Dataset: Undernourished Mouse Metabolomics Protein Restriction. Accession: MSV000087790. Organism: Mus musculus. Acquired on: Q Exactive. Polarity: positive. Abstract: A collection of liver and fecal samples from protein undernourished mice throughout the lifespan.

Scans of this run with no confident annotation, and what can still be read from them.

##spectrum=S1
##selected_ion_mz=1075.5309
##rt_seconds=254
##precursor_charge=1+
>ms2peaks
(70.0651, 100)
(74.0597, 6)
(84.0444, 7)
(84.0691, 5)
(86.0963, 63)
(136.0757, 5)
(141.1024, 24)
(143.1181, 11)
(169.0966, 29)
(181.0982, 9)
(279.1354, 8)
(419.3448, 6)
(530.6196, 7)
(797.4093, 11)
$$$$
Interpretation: Likely formula C49H74N10O17 ([M+H]+, ion C49H75N10O17+). (p = 0.72).
Peak assignments: 419.3448 C18H43N8O3+; 279.1354 C15H15N6+; 169.0966 C8H13N2O2+; 143.1181 C7H15N2O+; 141.1024 C7H13N2O+; 136.0757 C8H10NO+; 86.0963 C5H12N+; 84.0444 C4H6NO+; 74.0597 C3H8NO+; 70.0651 C4H8N+

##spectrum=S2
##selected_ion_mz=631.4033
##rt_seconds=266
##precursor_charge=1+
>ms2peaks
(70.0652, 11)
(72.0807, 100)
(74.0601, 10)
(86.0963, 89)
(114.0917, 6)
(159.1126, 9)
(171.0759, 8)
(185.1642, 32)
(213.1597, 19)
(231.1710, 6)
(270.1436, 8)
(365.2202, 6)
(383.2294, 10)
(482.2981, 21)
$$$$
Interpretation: [M+H]+ of C29H54N6O9; a weak lead is CC(C)CC(N)C(=O)NC(C(=O)NC(C(=O)NC(C(=O)NC(CO)C(=O)NC(CC(C)C)C(=O)O)C(C)C)C(C)O)C(C)C or something close to it. (p = 0.51).
Peak assignments: 482.2981 C23H40N5O6+; 383.2294 C18H31N4O5+; 231.1710 C11H23N2O3+; 213.1597 C11H21N2O2+; 185.1642 C10H21N2O+; 171.0759 C7H11N2O3+; 159.1126 C7H15N2O2+; 114.0917 C6H12NO+; 86.0963 C5H12N+; 74.0601 C3H8NO+; 72.0807 C4H10N+; 70.0652 C4H8N+

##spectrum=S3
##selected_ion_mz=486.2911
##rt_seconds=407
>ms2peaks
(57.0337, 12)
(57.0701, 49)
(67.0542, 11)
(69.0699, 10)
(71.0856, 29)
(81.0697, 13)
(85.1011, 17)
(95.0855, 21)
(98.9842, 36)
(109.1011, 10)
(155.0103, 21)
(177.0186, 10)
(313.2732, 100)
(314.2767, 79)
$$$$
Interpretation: Tentatively the lipid LPG 16:0 (C22H45O9P, [M+H]+). The selected precursor is its M+1 isotope peak. (p = 0.61)

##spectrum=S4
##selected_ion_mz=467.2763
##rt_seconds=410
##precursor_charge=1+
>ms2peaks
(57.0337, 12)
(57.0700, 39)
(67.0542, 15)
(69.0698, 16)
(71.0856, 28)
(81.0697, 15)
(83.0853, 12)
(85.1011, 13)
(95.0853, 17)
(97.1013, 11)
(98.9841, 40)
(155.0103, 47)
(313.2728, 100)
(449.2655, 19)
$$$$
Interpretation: Best ion formula, uncertain: C22H44O8P+. (p = 0.68).
Peak assignments: 449.2655 C22H42O7P+ (loss of H2O); 313.2728 C19H37O3+; 155.0103 C3H8O5P+; 98.9841 H4O4P+; 97.1013 C7H13+; 95.0853 C7H11+; 85.1011 C6H13+; 83.0853 C6H11+; 81.0697 C6H9+; 71.0856 C5H11+; 69.0698 C5H9+; 67.0542 C5H7+; 57.0700 C4H9+; 57.0337 C3H5O+

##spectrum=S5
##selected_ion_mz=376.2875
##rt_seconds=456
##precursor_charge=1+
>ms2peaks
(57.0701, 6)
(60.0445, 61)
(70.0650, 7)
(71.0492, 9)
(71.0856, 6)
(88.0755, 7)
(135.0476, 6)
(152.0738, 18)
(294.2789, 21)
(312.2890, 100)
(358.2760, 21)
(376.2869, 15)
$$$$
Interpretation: Likely formula C20H41NO3S ([M+H]+, ion C20H42NO3S+). (p = 0.84).
Peak assignments: 376.2869 precursor; 358.2760 C20H40NO2S+ (loss of H2O); 312.2890 C19H38NO2+ (loss of CH4OS); 294.2789 C19H36NO+ (loss of CH6O2S); 152.0738 C5H14NO2S+; 135.0476 C5H11O2S+; 88.0755 C4H10NO+; 71.0856 C5H11+; 71.0492 C4H7O+; 70.0650 C4H8N+; 60.0445 C2H6NO+; 57.0701 C4H9+

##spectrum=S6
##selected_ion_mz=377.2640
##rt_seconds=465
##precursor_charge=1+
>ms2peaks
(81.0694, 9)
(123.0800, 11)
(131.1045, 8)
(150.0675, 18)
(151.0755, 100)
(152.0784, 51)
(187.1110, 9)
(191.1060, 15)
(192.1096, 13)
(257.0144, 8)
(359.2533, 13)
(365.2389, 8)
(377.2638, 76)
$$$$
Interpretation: Best ion formula, uncertain: C21H34N3O3+. The selected precursor is its M+1 isotope peak. (p = 0.55)

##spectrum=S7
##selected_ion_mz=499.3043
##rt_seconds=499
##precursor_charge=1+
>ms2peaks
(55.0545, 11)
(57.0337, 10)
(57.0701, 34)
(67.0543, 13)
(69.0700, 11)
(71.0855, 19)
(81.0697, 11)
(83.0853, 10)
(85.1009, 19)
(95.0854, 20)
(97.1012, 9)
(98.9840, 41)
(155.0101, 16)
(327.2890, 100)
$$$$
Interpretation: Tentatively the lipid LPG 17:0 (C23H47O9P, [M+H]+). (p = 0.66).
Peak assignments: 327.2890 C20H39O3+; 155.0101 C3H8O5P+; 98.9840 H4O4P+; 97.1012 C7H13+; 95.0854 C7H11+; 85.1009 C6H13+; 83.0853 C6H11+; 81.0697 C6H9+; 71.0855 C5H11+; 69.0700 C5H9+; 67.0543 C5H7+; 57.0701 C4H9+; 57.0337 C3H5O+; 55.0545 C4H7+

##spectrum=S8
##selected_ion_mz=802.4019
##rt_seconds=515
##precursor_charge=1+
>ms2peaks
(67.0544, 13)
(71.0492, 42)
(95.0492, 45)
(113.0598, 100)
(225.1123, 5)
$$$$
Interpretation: By mass alone: 113.0598 C6H9O2+, 95.0492 C6H7O+, 71.0492 C4H7O+, 67.0544 C5H7+. No confident formula. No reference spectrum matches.

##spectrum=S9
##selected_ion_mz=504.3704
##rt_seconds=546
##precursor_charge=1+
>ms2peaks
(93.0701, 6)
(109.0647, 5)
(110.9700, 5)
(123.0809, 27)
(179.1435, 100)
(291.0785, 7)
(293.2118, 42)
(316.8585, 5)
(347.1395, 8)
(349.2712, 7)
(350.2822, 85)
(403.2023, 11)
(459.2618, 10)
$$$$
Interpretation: By mass alone: 123.0809 C8H11O+, 109.0647 C7H9O+, 93.0701 C7H9+. Tentative formulas, best first: C30H50NO5+ (score 0.25, explains 65%). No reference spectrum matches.

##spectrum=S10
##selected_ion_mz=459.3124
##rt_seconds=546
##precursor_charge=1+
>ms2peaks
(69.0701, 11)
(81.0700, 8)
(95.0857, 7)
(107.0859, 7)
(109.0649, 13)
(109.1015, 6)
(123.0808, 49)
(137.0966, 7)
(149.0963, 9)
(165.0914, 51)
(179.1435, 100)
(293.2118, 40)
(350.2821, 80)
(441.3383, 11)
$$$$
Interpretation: By mass alone: 165.0914 C10H13O2+, 149.0963 C10H13O+, 137.0966 C9H13O+, 123.0808 C8H11O+, 109.1015 C8H13+, 109.0649 C7H9O+, 107.0859 C8H11+, 95.0857 C7H11+, 81.0700 C6H9+, 69.0701 C5H9+. Tentative formulas, best first: C28H43O5+ (score 0.28, explains 93%). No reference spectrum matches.

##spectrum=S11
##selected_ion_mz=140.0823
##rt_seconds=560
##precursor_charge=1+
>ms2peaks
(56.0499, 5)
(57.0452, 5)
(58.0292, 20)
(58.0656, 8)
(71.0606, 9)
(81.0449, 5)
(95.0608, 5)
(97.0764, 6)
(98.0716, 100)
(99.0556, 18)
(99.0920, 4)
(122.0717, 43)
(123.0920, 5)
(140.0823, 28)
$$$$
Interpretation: Likely formula C6H9N3O ([M+H]+, ion C6H10N3O+). (p = 0.85).
Peak assignments: 140.0823 precursor; 122.0717 C6H8N3+ (loss of H2O); 99.0556 C4H7N2O+ (loss of C2H3N); 98.0716 C4H8N3+ (loss of C2H2O); 97.0764 C5H9N2+ (loss of HNCO); 95.0608 C5H7N2+ (loss of CH3NO); 81.0449 C4H5N2+ (loss of C2H5NO); 71.0606 C3H7N2+ (loss of C3H3NO); 58.0656 C3H8N+ (loss of C3H2N2O); 58.0292 C2H4NO+ (loss of C4H6N2); 57.0452 C2H5N2+ (loss of C4H5NO); 56.0499 C3H6N+ (loss of C3H4N2O)
